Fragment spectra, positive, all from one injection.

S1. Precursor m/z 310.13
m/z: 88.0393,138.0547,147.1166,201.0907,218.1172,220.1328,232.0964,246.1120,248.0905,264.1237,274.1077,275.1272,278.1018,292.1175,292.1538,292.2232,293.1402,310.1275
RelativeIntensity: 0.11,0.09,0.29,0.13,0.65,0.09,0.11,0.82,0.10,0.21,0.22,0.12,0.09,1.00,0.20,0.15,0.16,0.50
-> Small ions: 147.1166 C11H15+, 88.0393 C3H6NO2+. Retention 4.4 min.

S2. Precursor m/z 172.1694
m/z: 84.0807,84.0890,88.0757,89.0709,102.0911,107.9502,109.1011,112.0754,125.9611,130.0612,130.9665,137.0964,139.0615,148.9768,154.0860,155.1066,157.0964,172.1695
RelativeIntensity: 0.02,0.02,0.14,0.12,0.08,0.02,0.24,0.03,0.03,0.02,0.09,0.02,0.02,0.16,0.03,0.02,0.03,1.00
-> Small ions: 88.0757 C4H10NO+, 84.0807 C5H10N+. Retention 9.0 min.

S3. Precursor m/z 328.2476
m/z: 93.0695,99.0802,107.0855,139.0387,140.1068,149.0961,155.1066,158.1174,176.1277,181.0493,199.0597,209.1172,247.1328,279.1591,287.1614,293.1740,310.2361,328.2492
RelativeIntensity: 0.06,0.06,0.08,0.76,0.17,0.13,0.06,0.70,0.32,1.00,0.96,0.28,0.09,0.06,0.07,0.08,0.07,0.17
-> Small ions: 155.1066 C9H15O2+, 107.0855 C8H11+, 93.0695 C7H9+. Retention 9.1 min.

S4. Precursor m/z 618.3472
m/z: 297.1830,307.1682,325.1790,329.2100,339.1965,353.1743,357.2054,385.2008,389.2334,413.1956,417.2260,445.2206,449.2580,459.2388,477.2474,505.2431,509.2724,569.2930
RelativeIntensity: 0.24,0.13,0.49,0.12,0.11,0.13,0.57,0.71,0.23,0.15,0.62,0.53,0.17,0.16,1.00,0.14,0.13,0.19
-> Not annotated. Retention 10.4 min.

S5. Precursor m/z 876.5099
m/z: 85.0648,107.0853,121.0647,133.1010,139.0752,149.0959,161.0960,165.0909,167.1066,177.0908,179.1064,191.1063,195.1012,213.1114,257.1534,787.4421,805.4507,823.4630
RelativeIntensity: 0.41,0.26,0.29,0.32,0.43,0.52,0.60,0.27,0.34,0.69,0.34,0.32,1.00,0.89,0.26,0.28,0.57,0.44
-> Small ions: 107.0853 C8H11+. Retention 10.6 min.

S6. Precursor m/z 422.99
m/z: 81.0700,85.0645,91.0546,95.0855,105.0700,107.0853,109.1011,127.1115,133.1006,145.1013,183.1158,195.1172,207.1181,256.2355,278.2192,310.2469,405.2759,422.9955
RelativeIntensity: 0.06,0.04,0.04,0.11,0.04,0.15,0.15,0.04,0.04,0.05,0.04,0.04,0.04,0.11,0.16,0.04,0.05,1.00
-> Small ions: 109.1011 C8H13+, 107.0853 C8H11+, 105.0700 C8H9+, 95.0855 C7H11+, 91.0546 C7H7+, 81.0700 C6H9+. Retention 11.1 min.
